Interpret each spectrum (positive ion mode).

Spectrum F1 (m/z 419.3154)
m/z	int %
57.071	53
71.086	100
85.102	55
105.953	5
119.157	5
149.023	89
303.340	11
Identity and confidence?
Ranked ion formulas (unconfirmed): C26H43O4+ (score 0.79, explains 64%). Top candidate: [M+H]+ of C26H42O4. Assuming C26H43O4+: assigned ions: 149.023 C8H5O3+, 85.102 C6H13+, 71.086 C5H11+, 57.071 C4H9+. Retention 13.4 min.

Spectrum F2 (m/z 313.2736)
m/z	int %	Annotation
57.034	38	C3H5O+
57.071	100	C4H9+
67.055	14	C5H7+
69.070	16	C5H9+
71.086	87	C5H11+
81.071	24	C6H9+
83.086	22	C6H11+
85.102	54	C6H13+
95.086	39	C7H11+
97.101	14	C7H13+
109.101	18	C8H13+
118.130	6
123.117	10	C9H15+
190.850	5
257.249	7	C16H33O2+ (C3H4O lost)
303.322	15
313.274	65	precursor
Identity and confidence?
Probably MG 16:0, C19H38O4, as [M+H-H2O]+. Confidence 0.84. Retention 13.3 min.

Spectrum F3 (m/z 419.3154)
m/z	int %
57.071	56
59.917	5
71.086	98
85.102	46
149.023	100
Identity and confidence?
By mass alone: 149.023 C8H5O3+, 85.102 C6H13+. Often a marker: 149.023 (phthalate); isomers are possible. Retention 13.3 min.

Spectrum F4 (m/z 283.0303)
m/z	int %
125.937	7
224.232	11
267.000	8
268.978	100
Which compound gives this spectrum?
Likely inorganic or metal-containing ion. Confidence 0.65. Retention 13.3 min.

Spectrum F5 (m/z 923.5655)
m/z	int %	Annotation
73.047	4
91.058	9
102.139	3
224.233	5
285.007	5
356.068	4
522.200	5	C29H29N3NaO5+
537.136	7
537.226	100
581.215	5
613.240	11
645.271	27
923.553	5
Annotation?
C56H76N4NaO6+; most likely C56H76N4O6 as [M+Na]+. No structure assigned. This ion alone may not settle the call. Confidence 0.87. Retention 13.4 min.

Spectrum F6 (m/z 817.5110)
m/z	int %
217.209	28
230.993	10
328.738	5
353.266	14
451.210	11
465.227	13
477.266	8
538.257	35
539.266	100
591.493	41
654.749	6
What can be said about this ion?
Ion formula C41H78NaO12S+; adduct and structure open. This ion alone may not settle the call. Much of the strong signal is not assigned to this ion. Retention 13.1 min.

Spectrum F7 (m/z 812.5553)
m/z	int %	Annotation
57.034	7	C3H5O+
57.071	45	C4H9+
67.055	10	C5H7+
69.070	7	C5H9+
71.086	36	C5H11+
74.097	7
81.070	14	C6H9+
83.086	18	C6H11+
85.102	16	C6H13+
95.086	29	C7H11+
97.102	11	C7H13+
109.029	7	C6H5O2+
109.102	12	C8H13+
123.117	9	C9H15+
137.133	7	C10H17+
191.001	13	C6H7O5S+
224.220	7
239.237	22	C16H31O+
304.701	6
308.985	7
313.274	100	C19H37O3+
340.395	6	C23H50N+
551.498	26
590.062	6
What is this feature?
Probably SQDG 32:0, C41H78O12S, as [M+NH4]+. Confidence 0.83. Retention 13.1 min.

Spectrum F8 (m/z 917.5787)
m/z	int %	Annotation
465.229	39
477.271	7	C24H37N4O6+
479.244	21
480.253	11
491.205	15	C27H29N3O6+•
493.260	7
501.227	5
502.235	5	C29H32N3O5+
503.244	100
505.222	4
519.239	6
521.255	33
535.270	7
537.250	13	C32H33N4O4+
547.234	19	C33H31N4O4+
551.265	98	C33H35N4O4+
552.273	47	C30H38N3O7+
565.244	87	C33H33N4O5+
579.260	91	C34H35N4O5+
580.268	10	C34H36N4O5+•
606.248	13	C35H34N4O6+•
607.255	35	C35H35N4O6+
621.269	10
639.281	82	C36H39N4O7+
799.549	9
830.578	7
885.554	20	C55H73N4O6+ (CH4O lost)
917.579	16	precursor
Annotation?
Ion formula probably C56H77N4O7+. Confidence 0.54. Retention 13.3 min.
Structure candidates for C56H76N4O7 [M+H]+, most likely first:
C=Cc1c(C)c2cc3nc(c4c5nc(cc6[nH]c(cc1[nH]2)c(C)c6CC)C(C)=C5C(=O)OC4(OC)C(=O)OC)C(CCC(=O)OCC=C(C)CCCC(C)CCCC(C)CCCC(C)C)C3C (0.27)
C=Cc1c2[nH]c(c1C)C=C1N=C(C(=C(O)C(=O)OC)C3=NC(=CC4=NC(=C2)C(C)=C4CC)C(C)=C3C(=O)OC)C(CCC(=O)OCC=C(C)CCCC(C)CCCC(C)CCCC(C)C)C1C (0.04)
something else (0.69)

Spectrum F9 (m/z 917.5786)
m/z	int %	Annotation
69.070	4	C5H9+
465.228	38
477.268	6
479.244	20
480.251	10	C27H34N3O5+
491.205	17
493.261	8
501.230	6
503.244	100
519.240	7
521.255	32
535.272	6	C33H35N4O3+
537.248	16	C29H35N3O7+•
547.233	20	C30H33N3O7+•
551.265	86	C33H35N4O4+
552.273	44	C30H38N3O7+
565.244	78	C33H33N4O5+
579.260	82	C34H35N4O5+
580.270	9	C36H38NO6+
606.248	12
607.255	35
621.270	12
639.281	72
799.551	8
830.563	6
858.561	4
885.552	19	C55H73N4O6+ (CH4O lost)
917.575	16	precursor
Best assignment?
Ion formula probably C56H77N4O7+. Confidence 0.54. Retention 13.4 min.
Structure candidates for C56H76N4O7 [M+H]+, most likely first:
C=Cc1c(C)c2cc3nc(c4c5nc(cc6[nH]c(cc1[nH]2)c(C)c6CC)C(C)=C5C(=O)OC4(OC)C(=O)OC)C(CCC(=O)OCC=C(C)CCCC(C)CCCC(C)CCCC(C)C)C3C (0.27)
C=Cc1c2[nH]c(c1C)C=C1N=C(C(=C(O)C(=O)OC)C3=NC(=CC4=NC(=C2)C(C)=C4CC)C(C)=C3C(=O)OC)C(CCC(=O)OCC=C(C)CCCC(C)CCCC(C)CCCC(C)C)C1C (0.04)
something else (0.69)

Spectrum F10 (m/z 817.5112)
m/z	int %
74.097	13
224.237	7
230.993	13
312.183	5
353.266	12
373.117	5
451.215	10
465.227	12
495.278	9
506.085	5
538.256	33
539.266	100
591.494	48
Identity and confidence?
Ion formula C41H78NaO12S+; adduct and structure open. This ion alone may not settle the call. Much of the strong signal is not assigned to this ion. Retention 13.3 min.

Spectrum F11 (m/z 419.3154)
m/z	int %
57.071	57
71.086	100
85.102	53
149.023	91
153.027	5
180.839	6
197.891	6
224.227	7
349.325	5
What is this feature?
By mass alone: 149.023 C8H5O3+, 85.102 C6H13+, 71.086 C5H11+. Often a marker: 149.023 (phthalate); isomers are possible. Retention 13.2 min.

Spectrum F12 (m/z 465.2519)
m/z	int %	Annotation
57.071	63	C4H9+
59.040	27
67.055	50	C5H7+
71.086	100	C5H11+
81.070	52	C6H9+
83.086	40	C6H11+
85.102	55	C6H13+
95.086	65	C7H11+
117.114	32
191.001	48	C6H7O5S+
224.233	44
246.795	29
404.656	28
406.216	50
Annotation?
Ion formula probably C22H41O8S+. Confidence 0.52. Retention 13.3 min.

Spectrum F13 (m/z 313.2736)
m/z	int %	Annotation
55.055	5	C4H7+
57.034	28	C3H5O+
57.071	100	C4H9+
61.011	5
67.055	13	C5H7+
69.070	12	C5H9+
71.086	60	C5H11+
73.985	4
81.070	20	C6H9+
83.086	20	C6H11+
85.102	45	C6H13+
89.060	6
95.086	34	C7H11+
97.102	11	C7H13+
103.076	7	C5H11O2+
109.102	16	C8H13+
123.117	7	C9H15+
313.273	50	precursor
Annotation?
Probably MG 16:0, C19H38O4, as [M+H-H2O]+. Confidence 0.84. Retention 13.2 min.

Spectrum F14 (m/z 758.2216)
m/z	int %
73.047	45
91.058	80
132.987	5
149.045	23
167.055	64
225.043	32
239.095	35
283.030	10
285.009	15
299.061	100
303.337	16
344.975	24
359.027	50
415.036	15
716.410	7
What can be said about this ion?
Likely siloxane background ion. Confidence 0.95. Retention 13.2 min.

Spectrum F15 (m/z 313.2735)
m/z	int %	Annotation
55.055	8	C4H7+
57.034	31	C3H5O+
57.071	100	C4H9+
67.055	15	C5H7+
69.071	21	C5H9+
71.086	79	C5H11+
81.070	24	C6H9+
83.086	21	C6H11+
85.102	42	C6H13+
92.943	4
95.086	35	C7H11+
97.102	12	C7H13+
109.102	14	C8H13+
117.073	5
123.117	11	C9H15+
125.114	5
257.247	7
303.318	11
303.354	6
313.274	71	precursor
What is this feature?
Probably MG 16:0, C19H38O4, as [M+H-H2O]+. Confidence 0.84. Retention 13.2 min.

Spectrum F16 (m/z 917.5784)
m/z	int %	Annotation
421.238	4	C27H33O4+
465.228	41
477.267	8
479.244	22
480.253	11
491.203	15	C36H27O2+
493.260	10
501.229	4
503.244	100
519.237	4
520.251	5
521.255	34
535.268	7
537.249	16	C32H33N4O4+
547.234	21	C33H31N4O4+
551.265	85	C33H35N4O4+
552.273	48	C30H38N3O7+
565.244	84	C33H33N4O5+
579.260	88	C34H35N4O5+
580.266	11
606.246	15
607.255	34	C35H35N4O6+
621.270	12
639.281	77	C36H39N4O7+
799.548	7
830.571	6
885.552	22	C55H73N4O6+ (CH4O lost)
917.575	14	precursor
Which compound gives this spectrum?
Ion formula probably C56H77N4O7+. Confidence 0.54. Retention 13.2 min.
Structure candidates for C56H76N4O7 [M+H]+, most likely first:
C=Cc1c(C)c2cc3nc(c4c5nc(cc6[nH]c(cc1[nH]2)c(C)c6CC)C(C)=C5C(=O)OC4(OC)C(=O)OC)C(CCC(=O)OCC=C(C)CCCC(C)CCCC(C)CCCC(C)C)C3C (0.27)
C=Cc1c2[nH]c(c1C)C=C1N=C(C(=C(O)C(=O)OC)C3=NC(=CC4=NC(=C2)C(C)=C4CC)C(C)=C3C(=O)OC)C(CCC(=O)OCC=C(C)CCCC(C)CCCC(C)CCCC(C)C)C1C (0.04)
something else (0.69)

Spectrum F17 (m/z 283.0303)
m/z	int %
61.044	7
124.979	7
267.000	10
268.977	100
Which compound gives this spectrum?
Likely inorganic or metal-containing ion. Confidence 0.65. Retention 13.4 min.

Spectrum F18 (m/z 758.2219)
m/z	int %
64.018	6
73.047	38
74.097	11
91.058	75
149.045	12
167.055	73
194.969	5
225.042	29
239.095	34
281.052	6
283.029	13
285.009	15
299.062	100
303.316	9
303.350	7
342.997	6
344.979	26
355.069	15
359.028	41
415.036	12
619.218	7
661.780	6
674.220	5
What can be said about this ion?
Likely siloxane background ion. Confidence 0.95. Retention 13.1 min.

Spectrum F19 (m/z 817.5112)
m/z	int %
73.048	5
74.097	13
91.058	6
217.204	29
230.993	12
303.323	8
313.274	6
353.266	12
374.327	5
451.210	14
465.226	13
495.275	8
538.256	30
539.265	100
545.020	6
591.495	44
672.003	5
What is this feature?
Ion formula C41H78NaO12S+; adduct and structure open. This ion alone may not settle the call. Much of the strong signal is not assigned to this ion. Retention 13.2 min.

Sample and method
Organism or sample type: Scytonema hofmannii PCC 7110
MS platform: Q Exactive HF
Study design: Twenty cyanobacterial strains were grown in shaking flasks to build reference metabolomes for microbeMASST. Supernatants were extracted by solid phase extraction and cell pellets with 80% methanol, so each strain is measured in two extract types.
Run details: setting: shaking flask culture; extract: solid phase extraction; material: culture supernatant
Project: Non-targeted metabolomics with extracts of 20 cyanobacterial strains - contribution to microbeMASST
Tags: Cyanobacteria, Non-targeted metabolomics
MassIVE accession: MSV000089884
